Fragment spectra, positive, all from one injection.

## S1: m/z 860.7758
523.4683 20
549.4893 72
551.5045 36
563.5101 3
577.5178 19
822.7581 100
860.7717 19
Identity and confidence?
Ion formula probably C54H102NO6+. Likely class: Glycerolipids. A better scan would help confirm this. Retention time: 618 s.
Assigned peaks: 549.4893 C35H65O4+ | 551.5045 C35H67O4+ | 577.5178 C37H69O4+ | 822.7581 C51H100NO6+ (loss of C3H2) | 860.7717 C54H102NO6+ (precursor)

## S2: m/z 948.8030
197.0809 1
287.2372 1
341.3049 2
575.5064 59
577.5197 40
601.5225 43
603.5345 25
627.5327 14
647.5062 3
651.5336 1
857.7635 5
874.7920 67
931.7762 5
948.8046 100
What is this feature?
Composition C61H106NO6+; not identified further. Likely class: Glycerolipids. Retention time: 621 s.
Assigned peaks: 575.5064 C37H67O4+ | 577.5197 C37H69O4+ | 603.5345 C39H71O4+ | 627.5327 C41H71O4+ | 647.5062 C43H67O4+ | 857.7635 C55H101O6+ (loss of C6H5N) | 931.7762 C61H103O6+ (loss of NH3) | 948.8046 C61H106NO6+ (precursor)

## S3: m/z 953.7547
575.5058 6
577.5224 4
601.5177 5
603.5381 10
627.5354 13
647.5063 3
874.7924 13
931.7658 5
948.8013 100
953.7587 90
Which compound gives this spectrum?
Ion formula probably C61H102NaO6+. Much of the strong signal is not assigned to this ion. Retention time: 621 s.

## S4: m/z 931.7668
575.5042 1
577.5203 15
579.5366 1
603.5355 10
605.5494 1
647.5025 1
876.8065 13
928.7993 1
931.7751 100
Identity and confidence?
Ion formula probably C59H104NaO6+. Retention time: 633 s.
Assigned peaks: 647.5025 C41H68NaO4+ | 931.7751 C59H104NaO6+ (precursor)

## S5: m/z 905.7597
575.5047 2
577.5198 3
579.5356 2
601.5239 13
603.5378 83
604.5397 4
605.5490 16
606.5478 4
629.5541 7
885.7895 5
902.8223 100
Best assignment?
Ion formula probably C59H101O6+. Likely class: Glycerolipids. Retention time: 636 s.
Assigned peaks: 601.5239 C39H69O4+ | 603.5378 C39H71O4+ | 605.5490 C39H73O4+ | 629.5541 C41H73O4+

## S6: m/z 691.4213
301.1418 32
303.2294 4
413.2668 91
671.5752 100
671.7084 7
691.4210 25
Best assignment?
Ion formula probably C40H60NaO8+. Retention time: 643 s.
Chance of each structure for C40H60O8 [M+Na]+: CCC(C)C(=O)c1c(O)c(CC=C(C)C)c(O)c(C(CCCCC(C)C)c2c(O)c(CC=C(C)C)c(O)c(C(O)C(C)CC)c2O)c1O (in silico), p=15% | not listed, p=85%

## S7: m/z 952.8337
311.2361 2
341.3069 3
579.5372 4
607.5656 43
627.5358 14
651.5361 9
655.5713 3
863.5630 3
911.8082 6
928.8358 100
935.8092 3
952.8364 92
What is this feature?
Composition C61H110NO6+; not identified further. Retention time: 644 s.

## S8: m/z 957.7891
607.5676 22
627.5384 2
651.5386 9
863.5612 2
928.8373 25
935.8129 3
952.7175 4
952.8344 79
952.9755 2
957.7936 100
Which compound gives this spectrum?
Composition C61H106NaO6+; not identified further. Another ion of the same compound would help confirm this. Retention time: 645 s.

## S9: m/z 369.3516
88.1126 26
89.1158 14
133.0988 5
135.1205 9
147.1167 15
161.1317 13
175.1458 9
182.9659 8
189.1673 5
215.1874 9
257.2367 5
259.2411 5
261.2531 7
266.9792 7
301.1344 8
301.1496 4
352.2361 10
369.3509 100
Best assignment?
Composition C27H45+; not identified further. A better scan would help confirm this. Retention time: 645 s.

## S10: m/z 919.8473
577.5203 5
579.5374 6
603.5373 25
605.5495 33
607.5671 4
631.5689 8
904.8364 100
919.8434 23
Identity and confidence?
Ion formula probably C57H111N2O6+. Another ion of the same compound would help confirm this. Retention time: 649 s.

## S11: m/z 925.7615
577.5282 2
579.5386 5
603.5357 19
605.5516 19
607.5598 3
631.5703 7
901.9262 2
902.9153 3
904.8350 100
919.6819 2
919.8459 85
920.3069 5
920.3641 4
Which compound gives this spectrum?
Composition C57H106KO6+; not identified further. Another ion of the same compound would help confirm this. Much of the strong signal is not assigned to this ion. Retention time: 650 s.

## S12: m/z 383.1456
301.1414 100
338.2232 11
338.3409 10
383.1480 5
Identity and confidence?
Ion formula probably C20H24NaO6+. Retention time: 651 s.
Assigned peaks: 301.1414 C16H22NaO4+ (loss of C4H2O2) | 383.1480 C20H24NaO6+ (precursor)

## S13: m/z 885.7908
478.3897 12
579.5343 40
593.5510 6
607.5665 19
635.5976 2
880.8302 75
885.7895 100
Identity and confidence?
Composition C55H106NaO6+; not identified further. Retention time: 659 s.

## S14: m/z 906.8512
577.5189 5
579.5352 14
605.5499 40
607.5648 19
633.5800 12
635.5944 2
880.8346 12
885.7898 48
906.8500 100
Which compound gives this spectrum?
Composition C57H112NO6+; not identified further. Likely class: Glycerolipids. Retention time: 660 s.
Assigned peaks: 577.5189 C37H69O4+ | 579.5352 C37H71O4+ | 605.5499 C39H73O4+ | 607.5648 C39H75O4+ | 633.5800 C41H77O4+ | 880.8346 C55H110NO6+ (loss of C2H2) | 906.8500 C57H112NO6+ (precursor)

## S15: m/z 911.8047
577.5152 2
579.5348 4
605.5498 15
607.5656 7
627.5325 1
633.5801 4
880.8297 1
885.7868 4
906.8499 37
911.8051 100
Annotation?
Composition C57H108NaO6+; not identified further. Another ion of the same compound would help confirm this. Retention time: 660 s.

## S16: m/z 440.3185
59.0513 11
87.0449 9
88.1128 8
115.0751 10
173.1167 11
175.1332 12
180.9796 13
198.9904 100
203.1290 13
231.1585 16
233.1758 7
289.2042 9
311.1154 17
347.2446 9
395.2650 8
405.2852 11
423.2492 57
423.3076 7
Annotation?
Fragments with one fitting formula: 88.1128 C5H14N+, 87.0449 C4H7O2+. No formula scored well. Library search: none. Retention time: 687 s.

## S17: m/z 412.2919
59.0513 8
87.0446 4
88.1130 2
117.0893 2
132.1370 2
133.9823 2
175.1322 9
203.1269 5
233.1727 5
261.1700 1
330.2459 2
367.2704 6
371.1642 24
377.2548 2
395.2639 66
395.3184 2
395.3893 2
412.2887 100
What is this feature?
Ion formula probably C19H42NO8+. Retention time: 712 s.
Assigned peaks: 87.0446 C4H7O2+ | 175.1322 C9H19O3+ | 203.1269 C10H19O4+ | 367.2704 C18H39O7+ (loss of CH3NO) | 395.2639 C19H39O8+ (loss of NH3) | 412.2887 C19H42NO8+ (precursor)
Chance of each structure for C19H38O8 [M+NH4]+: CC(O)COC(C)COC(C)COC(C)COC(C)COC(C)COC=O (in silico), p=12% | not listed, p=88%

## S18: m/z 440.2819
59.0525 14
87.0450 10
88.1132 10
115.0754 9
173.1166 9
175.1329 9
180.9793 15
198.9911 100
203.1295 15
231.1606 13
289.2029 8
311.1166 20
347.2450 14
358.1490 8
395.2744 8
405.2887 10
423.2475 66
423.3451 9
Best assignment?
Fragments with one fitting formula: 88.1132 C5H14N+, 87.0450 C4H7O2+. No formula scored well. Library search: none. Retention time: 728 s.

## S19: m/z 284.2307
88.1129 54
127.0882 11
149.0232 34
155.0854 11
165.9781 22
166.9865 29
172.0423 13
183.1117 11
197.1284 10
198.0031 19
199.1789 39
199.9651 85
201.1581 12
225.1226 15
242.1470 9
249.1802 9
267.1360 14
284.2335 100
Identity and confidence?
Fragments with one fitting formula: 88.1129 C5H14N+. No formula scored well. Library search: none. Retention time: 732 s.

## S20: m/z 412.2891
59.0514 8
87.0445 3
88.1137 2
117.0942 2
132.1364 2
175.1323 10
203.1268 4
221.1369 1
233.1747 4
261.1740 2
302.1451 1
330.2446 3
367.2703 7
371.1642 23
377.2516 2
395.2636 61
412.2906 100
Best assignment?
Precursor loses NH3 to 395.2636. Fragments with one fitting formula: 87.0445 C4H7O2+. No formula scored well. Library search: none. Retention time: 743 s.

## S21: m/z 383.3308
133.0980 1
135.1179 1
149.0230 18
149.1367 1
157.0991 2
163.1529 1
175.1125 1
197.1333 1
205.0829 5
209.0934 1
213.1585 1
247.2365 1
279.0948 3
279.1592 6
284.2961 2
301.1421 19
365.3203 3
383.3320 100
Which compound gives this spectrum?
Ion formula probably C27H43O+. This spectrum alone may not be enough to confirm it. Retention time: 757 s.

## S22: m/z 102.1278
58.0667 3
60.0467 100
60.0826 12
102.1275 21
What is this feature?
Ion formula probably C6H16N+. Much of the strong signal is not assigned to this ion. Retention time: 789 s.

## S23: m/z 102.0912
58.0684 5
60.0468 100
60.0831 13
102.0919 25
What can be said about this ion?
Ion formula probably C5H12NO+. Much of the strong signal is not assigned to this ion. Retention time: 804 s.

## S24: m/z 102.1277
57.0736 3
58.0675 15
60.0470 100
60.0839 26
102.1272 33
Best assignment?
Ion formula probably C6H16N+. Much of the strong signal is not assigned to this ion. Retention time: 825 s.

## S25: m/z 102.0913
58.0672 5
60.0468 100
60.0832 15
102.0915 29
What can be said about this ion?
Ion formula probably C5H12NO+. Much of the strong signal is not assigned to this ion. Retention time: 872 s.

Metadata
Run type: pooled QC
Data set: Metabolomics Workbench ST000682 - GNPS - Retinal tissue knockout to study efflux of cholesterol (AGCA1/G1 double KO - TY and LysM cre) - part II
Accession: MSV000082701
